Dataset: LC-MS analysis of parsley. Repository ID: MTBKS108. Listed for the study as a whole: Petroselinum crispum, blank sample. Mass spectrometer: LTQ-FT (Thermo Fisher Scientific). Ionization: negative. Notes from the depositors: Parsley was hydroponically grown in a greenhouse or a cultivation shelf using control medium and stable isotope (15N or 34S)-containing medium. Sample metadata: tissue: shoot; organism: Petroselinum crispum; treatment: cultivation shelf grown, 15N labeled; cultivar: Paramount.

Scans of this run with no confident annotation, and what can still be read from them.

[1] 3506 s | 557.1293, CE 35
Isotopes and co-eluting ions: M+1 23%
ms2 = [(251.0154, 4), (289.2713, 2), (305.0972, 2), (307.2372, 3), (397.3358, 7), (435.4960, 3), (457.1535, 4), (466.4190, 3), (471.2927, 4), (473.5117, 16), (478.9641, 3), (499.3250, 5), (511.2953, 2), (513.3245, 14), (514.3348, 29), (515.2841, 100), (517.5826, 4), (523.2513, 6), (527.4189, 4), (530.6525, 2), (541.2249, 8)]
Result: Best ion formula, uncertain: C27H25O13-. A better scan would help confirm this. Much of the strong signal is not assigned to this ion.

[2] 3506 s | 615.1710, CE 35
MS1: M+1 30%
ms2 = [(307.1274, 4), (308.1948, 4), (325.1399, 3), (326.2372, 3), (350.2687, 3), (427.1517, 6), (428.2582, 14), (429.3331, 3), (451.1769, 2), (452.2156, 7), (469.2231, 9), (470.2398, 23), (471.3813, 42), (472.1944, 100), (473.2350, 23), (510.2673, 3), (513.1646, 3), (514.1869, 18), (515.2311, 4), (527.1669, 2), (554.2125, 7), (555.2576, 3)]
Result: The ion is C30H31O14-. A better scan would help confirm this. Much of the strong signal is not assigned to this ion.

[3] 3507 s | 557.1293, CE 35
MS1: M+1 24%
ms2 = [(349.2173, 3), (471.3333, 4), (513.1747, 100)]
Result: Best ion formula, uncertain: C27H25O13-. A better scan would help confirm this. Much of the strong signal is not assigned to this ion.

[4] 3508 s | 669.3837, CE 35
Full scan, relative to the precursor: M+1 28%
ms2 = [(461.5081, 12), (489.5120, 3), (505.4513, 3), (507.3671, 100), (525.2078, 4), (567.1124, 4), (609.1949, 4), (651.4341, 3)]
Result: Best ion formula, uncertain: C35H57O12-. (p = 0.58).
Assigned peaks: m/z 507.3671 C30H51O6-
Candidates for C35H58O12 [M-H]-, with the chance of each: Pentamycin, CCCCCC(O)C1C(=O)OC(C)C(O)C=CC=CC=CC=CC=C(C)C(O)C(O)C(O)CC(O)CC(O)CC(O)CC(O)CC1O: 0.29 | other: 0.71

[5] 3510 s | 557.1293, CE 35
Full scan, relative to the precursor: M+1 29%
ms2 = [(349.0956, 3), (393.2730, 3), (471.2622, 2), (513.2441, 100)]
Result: Best ion formula, uncertain: C27H25O13-. A better scan would help confirm this. Much of the strong signal is not assigned to this ion.

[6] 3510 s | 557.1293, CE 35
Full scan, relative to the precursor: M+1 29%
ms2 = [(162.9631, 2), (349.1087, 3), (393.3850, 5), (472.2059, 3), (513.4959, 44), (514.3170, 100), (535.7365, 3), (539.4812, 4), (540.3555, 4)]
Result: Best ion formula, uncertain: C27H25O13-. A better scan would help confirm this. Much of the strong signal is not assigned to this ion.

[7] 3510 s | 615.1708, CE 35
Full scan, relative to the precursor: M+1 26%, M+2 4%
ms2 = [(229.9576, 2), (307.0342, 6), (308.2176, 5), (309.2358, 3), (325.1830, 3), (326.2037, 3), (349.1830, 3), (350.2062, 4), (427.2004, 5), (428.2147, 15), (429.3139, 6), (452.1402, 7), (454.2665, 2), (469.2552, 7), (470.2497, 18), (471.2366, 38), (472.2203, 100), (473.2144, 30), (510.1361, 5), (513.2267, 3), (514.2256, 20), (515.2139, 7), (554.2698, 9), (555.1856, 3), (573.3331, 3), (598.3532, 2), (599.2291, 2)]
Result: The ion is C30H31O14-. A better scan would help confirm this. Much of the strong signal is not assigned to this ion.

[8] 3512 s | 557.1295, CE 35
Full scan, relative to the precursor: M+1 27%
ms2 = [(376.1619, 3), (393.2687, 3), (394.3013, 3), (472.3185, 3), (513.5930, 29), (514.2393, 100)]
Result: Best ion formula, uncertain: C27H25O13-. A better scan would help confirm this. Much of the strong signal is not assigned to this ion.

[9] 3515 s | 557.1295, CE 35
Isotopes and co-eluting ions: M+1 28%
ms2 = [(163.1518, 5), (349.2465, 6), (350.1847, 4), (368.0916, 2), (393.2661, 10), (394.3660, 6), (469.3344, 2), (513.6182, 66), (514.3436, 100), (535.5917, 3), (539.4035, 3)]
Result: Best ion formula, uncertain: C27H25O13-. A better scan would help confirm this. Much of the strong signal is not assigned to this ion.

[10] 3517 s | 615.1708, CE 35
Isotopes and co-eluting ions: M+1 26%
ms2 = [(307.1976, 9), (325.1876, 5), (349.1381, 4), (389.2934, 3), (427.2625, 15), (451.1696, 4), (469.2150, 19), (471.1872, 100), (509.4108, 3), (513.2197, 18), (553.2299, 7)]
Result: The ion is C30H31O14-. A better scan would help confirm this. Much of the strong signal is not assigned to this ion.

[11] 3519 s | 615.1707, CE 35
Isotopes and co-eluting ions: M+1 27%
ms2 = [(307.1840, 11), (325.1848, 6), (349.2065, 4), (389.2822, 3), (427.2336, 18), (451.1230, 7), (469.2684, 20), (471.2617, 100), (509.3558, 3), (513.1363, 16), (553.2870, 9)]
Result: The ion is C30H31O14-. A better scan would help confirm this. Much of the strong signal is not assigned to this ion.

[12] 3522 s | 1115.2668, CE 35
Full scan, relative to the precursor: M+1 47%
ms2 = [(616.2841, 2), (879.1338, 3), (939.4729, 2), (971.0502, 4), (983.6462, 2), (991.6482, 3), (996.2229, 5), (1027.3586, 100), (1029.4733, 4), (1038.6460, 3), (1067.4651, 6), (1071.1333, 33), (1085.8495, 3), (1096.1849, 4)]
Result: Best ion formula, uncertain: C54H51O26-. This ion alone may not settle the call. Much of the strong signal is not assigned to this ion.

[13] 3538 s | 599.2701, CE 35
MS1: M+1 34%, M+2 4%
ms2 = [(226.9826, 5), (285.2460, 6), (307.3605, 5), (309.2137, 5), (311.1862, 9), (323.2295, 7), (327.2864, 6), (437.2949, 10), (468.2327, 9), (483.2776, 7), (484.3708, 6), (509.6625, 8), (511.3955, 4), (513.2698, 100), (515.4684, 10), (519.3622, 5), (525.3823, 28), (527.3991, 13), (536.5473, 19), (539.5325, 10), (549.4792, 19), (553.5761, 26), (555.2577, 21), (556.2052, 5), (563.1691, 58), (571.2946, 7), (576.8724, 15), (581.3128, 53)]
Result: Best ion formula, uncertain: C29H43O13-. Much of the strong signal is not assigned to this ion.

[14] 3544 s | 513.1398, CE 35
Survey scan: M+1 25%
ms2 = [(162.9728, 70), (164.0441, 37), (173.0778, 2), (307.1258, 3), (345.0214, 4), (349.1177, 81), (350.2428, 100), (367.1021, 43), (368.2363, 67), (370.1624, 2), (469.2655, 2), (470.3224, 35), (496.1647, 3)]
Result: The ion is C26H25O11-. A better scan would help confirm this. Much of the strong signal is not assigned to this ion.

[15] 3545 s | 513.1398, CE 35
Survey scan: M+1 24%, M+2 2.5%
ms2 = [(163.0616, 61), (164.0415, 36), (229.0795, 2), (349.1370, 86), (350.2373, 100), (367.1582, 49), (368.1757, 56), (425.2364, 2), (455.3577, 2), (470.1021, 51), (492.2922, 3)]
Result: The ion is C26H25O11-. A better scan would help confirm this. Much of the strong signal is not assigned to this ion.

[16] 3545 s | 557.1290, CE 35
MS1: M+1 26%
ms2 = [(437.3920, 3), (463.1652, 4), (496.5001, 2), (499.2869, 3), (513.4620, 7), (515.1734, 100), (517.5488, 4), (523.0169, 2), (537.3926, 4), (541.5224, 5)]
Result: Best ion formula, uncertain: C27H25O13-. A better scan would help confirm this. Much of the strong signal is not assigned to this ion.

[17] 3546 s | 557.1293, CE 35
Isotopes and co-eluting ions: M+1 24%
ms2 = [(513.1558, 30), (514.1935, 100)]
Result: Best ion formula, uncertain: C27H25O13-. A better scan would help confirm this. Much of the strong signal is not assigned to this ion.

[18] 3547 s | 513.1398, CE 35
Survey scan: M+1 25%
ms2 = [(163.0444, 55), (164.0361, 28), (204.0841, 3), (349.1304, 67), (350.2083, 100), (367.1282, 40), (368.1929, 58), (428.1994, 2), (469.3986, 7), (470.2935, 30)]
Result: The ion is C26H25O11-. A better scan would help confirm this. Much of the strong signal is not assigned to this ion.

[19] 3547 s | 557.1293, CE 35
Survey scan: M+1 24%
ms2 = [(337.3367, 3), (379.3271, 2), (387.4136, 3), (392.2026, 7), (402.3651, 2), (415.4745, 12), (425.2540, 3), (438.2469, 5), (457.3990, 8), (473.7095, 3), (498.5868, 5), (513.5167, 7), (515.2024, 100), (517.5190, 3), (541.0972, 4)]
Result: Best ion formula, uncertain: C27H25O13-. A better scan would help confirm this. Much of the strong signal is not assigned to this ion.
